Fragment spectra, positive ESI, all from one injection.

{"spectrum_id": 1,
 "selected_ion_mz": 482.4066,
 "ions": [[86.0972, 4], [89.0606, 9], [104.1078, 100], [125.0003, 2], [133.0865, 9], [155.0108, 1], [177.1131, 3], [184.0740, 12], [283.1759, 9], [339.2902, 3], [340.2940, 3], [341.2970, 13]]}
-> Best ion formula, uncertain: C25H56NO7+. Estimated probability 0.81. The spectrum may be mixed. Elutes at 144 s. Energy setting: 25.

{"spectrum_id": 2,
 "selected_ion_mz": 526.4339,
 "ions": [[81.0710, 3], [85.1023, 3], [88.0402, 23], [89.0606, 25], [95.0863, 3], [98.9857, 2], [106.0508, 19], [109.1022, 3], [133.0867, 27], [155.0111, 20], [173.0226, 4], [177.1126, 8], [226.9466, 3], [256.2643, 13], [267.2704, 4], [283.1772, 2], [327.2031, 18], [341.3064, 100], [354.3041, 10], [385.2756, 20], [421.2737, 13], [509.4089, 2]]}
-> The ion is C27H60NO8+. A better scan would help confirm this. Much of the strong signal is not assigned to this ion. The spectrum may be mixed. Elutes at 145 s. Energy setting: 25.

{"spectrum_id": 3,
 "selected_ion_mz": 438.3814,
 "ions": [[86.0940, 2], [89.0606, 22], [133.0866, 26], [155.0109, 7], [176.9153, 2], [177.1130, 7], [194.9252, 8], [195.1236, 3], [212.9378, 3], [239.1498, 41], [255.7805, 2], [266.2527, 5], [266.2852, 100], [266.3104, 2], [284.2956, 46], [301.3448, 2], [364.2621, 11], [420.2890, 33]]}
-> Best ion formula, uncertain: C23H52NO6+. This spectrum alone may not be enough to confirm it. Much of the strong signal is not assigned to this ion. The spectrum may be mixed. Elutes at 147 s. Energy setting: 25.

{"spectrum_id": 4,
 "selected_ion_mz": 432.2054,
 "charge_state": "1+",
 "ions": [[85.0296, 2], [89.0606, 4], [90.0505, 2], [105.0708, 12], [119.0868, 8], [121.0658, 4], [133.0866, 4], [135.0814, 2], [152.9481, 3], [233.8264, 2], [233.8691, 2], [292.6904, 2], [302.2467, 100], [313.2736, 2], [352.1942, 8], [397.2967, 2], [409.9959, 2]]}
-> Fragments with one fitting formula: 119.0868 C9H11+, 105.0708 C8H9+. Ranked ion formulas (unconfirmed): C20H34NO7S+ (74% of fragment height). Elutes at 151 s. Energy setting: 25.

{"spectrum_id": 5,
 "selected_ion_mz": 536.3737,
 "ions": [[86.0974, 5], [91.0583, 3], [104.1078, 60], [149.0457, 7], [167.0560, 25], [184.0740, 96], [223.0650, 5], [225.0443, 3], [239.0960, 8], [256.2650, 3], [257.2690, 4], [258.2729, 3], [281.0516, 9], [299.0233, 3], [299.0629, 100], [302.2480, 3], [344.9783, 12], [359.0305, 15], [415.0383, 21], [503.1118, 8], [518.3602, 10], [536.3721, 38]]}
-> The ion is C27H55NO7P+. The spectrum may be mixed. Elutes at 152 s. Energy setting: 25.

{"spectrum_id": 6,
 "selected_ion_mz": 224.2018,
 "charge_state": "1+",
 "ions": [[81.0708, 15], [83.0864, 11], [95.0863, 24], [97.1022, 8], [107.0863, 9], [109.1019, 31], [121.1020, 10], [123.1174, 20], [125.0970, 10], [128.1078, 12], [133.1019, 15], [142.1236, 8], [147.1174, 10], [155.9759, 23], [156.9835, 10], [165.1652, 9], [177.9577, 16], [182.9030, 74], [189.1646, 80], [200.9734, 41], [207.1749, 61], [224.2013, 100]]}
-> Tentatively the lipid FA 14:2 amide (C14H25NO, [M+H]+). Estimated probability 0.67. Elutes at 155 s. Energy setting: 25.
Peak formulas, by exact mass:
- 224.2013 C14H26NO+ (precursor)
- 189.1646 C14H21+ (H2O + NH3 lost)
- 165.1652 C12H21+ (C2H5NO lost)
- 147.1174 C11H15+ (C3H11NO lost)
- 142.1236 C8H16NO+ (C6H10 lost)
- 128.1078 C7H14NO+ (C7H12 lost)
- 125.0970 C8H13O+ (C6H13N lost)
- 123.1174 C9H15+
- 109.1019 C8H13+
- 107.0863 C8H11+
- 97.1022 C7H13+
- 95.0863 C7H11+
- 83.0864 C6H11+
- 81.0708 C6H9+

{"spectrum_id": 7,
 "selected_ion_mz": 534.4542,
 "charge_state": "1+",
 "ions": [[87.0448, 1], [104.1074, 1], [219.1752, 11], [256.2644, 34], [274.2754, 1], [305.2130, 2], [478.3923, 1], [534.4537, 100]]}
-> Best ion formula, uncertain: C33H60NO4+. Elutes at 155 s. Energy setting: 25.

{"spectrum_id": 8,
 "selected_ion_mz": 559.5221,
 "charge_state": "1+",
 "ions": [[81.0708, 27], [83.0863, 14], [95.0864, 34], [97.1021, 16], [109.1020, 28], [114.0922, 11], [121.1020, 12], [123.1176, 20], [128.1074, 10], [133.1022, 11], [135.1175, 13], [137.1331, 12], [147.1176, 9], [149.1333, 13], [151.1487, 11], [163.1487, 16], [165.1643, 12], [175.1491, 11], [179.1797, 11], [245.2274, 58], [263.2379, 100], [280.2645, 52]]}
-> The ion is C36H67N2O2+. Estimated probability 0.97. Elutes at 157 s. Energy setting: 25.
Peak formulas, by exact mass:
- 245.2274 C18H29+
- 175.1491 C13H19+
- 165.1643 C12H21+
- 163.1487 C12H19+
- 151.1487 C11H19+
- 149.1333 C11H17+
- 147.1176 C11H15+
- 137.1331 C10H17+
- 135.1175 C10H15+
- 133.1022 C10H13+
- 128.1074 C7H14NO+
- 123.1176 C9H15+
- 114.0922 C6H12NO+
- 109.1020 C8H13+
- 97.1021 C7H13+
- 95.0864 C7H11+
- 83.0863 C6H11+
- 81.0708 C6H9+

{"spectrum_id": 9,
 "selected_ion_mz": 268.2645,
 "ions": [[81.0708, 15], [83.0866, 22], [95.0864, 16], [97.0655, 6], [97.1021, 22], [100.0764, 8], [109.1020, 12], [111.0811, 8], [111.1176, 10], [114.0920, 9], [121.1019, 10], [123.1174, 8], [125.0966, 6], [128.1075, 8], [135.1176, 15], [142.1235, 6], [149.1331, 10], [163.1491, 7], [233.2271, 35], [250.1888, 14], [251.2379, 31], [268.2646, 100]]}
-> Best ion formula, uncertain: C17H34NO+. Estimated probability 0.76. Elutes at 157 s. Energy setting: 25.
Peak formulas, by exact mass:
- 268.2646 C17H34NO+ (precursor)
- 142.1235 C8H16NO+
- 135.1176 C10H15+
- 128.1075 C7H14NO+
- 125.0966 C8H13O+
- 123.1174 C9H15+
- 114.0920 C6H12NO+
- 111.1176 C8H15+
- 111.0811 C7H11O+
- 109.1020 C8H13+
- 100.0764 C5H10NO+
- 97.1021 C7H13+
- 97.0655 C6H9O+
- 95.0864 C7H11+
- 83.0866 C6H11+
- 81.0708 C6H9+

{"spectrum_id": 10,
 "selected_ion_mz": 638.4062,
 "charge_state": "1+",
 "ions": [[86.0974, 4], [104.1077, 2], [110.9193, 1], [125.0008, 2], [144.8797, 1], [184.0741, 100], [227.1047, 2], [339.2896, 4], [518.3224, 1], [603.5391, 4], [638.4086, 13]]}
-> Tentatively the lipid PC 23:1;O2 (C31H60NO10P, [M+H]+). Estimated probability 0.62. Elutes at 167 s. Energy setting: 25.
Peak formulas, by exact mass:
- 638.4086 C31H61NO10P+ (precursor)
- 184.0741 C5H15NO4P+

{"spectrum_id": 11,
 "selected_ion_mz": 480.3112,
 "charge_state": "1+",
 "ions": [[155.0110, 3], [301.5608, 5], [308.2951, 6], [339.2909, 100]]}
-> The ion is C23H47NO7P+. Class: Glycerophospholipids. Estimated probability 0.99. Elutes at 169 s. Energy setting: 25.
Peak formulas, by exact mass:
- 339.2909 C21H39O3+

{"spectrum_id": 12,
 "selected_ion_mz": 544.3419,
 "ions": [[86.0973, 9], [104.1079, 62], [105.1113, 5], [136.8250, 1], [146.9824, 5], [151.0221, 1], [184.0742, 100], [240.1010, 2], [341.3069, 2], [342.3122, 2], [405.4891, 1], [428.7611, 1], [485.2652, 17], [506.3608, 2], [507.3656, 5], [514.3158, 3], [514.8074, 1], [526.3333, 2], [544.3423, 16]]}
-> Likely the lipid LPC 20:4 (C28H50NO7P, [M+H]+). Estimated probability 0.90. Elutes at 171 s. Energy setting: 25.
Peak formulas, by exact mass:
- 544.3423 C28H51NO7P+ (precursor)
- 184.0742 C5H15NO4P+
- 104.1079 C5H14NO+
- 86.0973 C5H12N+

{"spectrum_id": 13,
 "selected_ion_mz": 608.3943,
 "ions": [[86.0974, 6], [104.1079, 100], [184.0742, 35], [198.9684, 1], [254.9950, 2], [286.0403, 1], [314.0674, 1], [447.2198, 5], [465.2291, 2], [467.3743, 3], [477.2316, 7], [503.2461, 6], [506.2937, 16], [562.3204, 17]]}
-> Ranked ion formulas (unconfirmed): C30H59NO9P+ (68% of fragment height). If right, neutral C30H58NO9P, [M+H]+. If C30H59NO9P+: fragment formulas: 506.2937 C24H45NO8P+, 184.0742 C5H15NO4P+, 104.1079 C5H14NO+, 86.0974 C5H12N+. The spectrum may be mixed. Elutes at 173 s. Energy setting: 25.

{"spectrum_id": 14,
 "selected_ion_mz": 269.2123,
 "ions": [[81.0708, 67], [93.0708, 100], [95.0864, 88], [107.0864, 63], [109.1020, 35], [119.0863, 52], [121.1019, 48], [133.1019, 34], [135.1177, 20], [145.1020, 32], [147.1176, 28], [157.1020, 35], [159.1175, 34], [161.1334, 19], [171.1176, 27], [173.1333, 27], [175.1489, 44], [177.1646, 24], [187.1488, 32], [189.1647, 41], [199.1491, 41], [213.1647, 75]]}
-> Best ion formula, uncertain: C16H29O3+. Estimated probability 0.79. The spectrum may be mixed. Elutes at 176 s. Energy setting: 25.
Peak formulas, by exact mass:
- 199.1491 C15H19+ (CH10O3 lost)
- 189.1647 C14H21+ (C2H8O3 lost)
- 187.1488 C14H19+ (C2H10O3 lost)
- 177.1646 C13H21+ (C3H8O3 lost)
- 175.1489 C13H19+ (C3H10O3 lost)
- 173.1333 C13H17+ (C3H12O3 lost)
- 171.1176 C13H15+ (C3H14O3 lost)
- 147.1176 C11H15+
- 145.1020 C11H13+
- 135.1177 C10H15+
- 133.1019 C10H13+
- 119.0863 C9H11+
- 109.1020 C8H13+
- 107.0864 C8H11+
- 95.0864 C7H11+
- 93.0708 C7H9+
- 81.0708 C6H9+

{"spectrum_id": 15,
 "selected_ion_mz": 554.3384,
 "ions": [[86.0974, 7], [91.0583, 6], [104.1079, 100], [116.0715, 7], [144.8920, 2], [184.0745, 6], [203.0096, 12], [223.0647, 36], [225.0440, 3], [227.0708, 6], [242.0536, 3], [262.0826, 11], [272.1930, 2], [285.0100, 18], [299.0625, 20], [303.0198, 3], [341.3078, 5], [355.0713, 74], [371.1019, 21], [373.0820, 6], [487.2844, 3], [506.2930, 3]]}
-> Likely siloxane background ion. Estimated probability 0.95. Elutes at 176 s. Energy setting: 25.

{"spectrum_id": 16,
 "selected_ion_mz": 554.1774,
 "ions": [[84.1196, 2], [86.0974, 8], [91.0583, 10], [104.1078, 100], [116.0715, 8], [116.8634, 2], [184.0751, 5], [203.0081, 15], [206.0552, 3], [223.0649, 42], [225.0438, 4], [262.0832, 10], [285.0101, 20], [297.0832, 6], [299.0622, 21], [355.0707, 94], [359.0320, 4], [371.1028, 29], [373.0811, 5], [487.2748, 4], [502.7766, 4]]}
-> Likely siloxane background ion. Estimated probability 0.95. The spectrum may be mixed. Elutes at 176 s. Energy setting: 25.

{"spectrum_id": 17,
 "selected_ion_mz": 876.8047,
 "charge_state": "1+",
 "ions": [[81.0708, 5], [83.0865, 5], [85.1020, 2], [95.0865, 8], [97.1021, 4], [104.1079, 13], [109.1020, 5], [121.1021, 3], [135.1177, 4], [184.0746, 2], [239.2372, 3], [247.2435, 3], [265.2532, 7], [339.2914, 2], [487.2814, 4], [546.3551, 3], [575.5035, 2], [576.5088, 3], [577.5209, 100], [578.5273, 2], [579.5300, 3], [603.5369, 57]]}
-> The ion is C55H106NO6+. Elutes at 177 s. Energy setting: 25.

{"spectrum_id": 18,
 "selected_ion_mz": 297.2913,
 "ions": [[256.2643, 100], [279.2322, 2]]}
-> The ion is C18H37N2O+. This ion alone may not settle the call. Elutes at 177 s. Energy setting: 25.

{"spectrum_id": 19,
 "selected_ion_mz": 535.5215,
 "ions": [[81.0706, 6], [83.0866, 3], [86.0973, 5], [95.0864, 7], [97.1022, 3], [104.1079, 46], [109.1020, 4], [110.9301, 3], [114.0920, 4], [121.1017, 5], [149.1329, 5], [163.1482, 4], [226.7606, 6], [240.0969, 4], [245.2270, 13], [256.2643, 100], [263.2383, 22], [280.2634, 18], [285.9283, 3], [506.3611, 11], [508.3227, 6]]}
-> Fragments with one fitting formula: 104.1079 C5H14NO+, 95.0864 C7H11+, 81.0706 C6H9+. Possible markers: 104.1079 (choline). Elutes at 177 s. Energy setting: 25.

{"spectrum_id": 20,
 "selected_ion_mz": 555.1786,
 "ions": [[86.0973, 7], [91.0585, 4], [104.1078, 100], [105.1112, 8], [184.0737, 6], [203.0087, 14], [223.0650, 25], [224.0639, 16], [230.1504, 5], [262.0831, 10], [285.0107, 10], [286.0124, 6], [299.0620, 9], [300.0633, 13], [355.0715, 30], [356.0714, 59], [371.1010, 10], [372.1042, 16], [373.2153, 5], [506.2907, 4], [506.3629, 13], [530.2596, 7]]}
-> Fragments with one fitting formula: 104.1078 C5H14NO+, 86.0973 C5H12N+. Possible markers: 104.1078 (choline). Elutes at 178 s. Energy setting: 25.

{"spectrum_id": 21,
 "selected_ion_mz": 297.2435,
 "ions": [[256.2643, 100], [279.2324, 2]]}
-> Best ion formula, uncertain: C18H33O3+. A better scan would help confirm this. Much of the strong signal is not assigned to this ion. The spectrum may be mixed. Elutes at 180 s. Energy setting: 25.

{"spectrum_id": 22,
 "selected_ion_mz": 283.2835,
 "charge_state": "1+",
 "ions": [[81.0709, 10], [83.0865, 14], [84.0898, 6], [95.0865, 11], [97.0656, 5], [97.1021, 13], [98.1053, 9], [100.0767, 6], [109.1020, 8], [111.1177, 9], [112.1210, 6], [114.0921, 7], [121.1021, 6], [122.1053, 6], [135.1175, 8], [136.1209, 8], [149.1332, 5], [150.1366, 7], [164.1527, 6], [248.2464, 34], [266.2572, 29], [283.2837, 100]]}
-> The ion is C18H36NO+. What was isolated is the M+1 isotope of that ion. Elutes at 181 s. Energy setting: 25.

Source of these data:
Acquired on: Thermo Q Exactive Plus Orbitrap
Study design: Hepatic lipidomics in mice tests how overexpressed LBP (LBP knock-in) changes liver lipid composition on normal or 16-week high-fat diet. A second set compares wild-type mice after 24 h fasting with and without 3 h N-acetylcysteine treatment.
Run type: pooled QC
Method: positive mode, reversed phase C18
Sample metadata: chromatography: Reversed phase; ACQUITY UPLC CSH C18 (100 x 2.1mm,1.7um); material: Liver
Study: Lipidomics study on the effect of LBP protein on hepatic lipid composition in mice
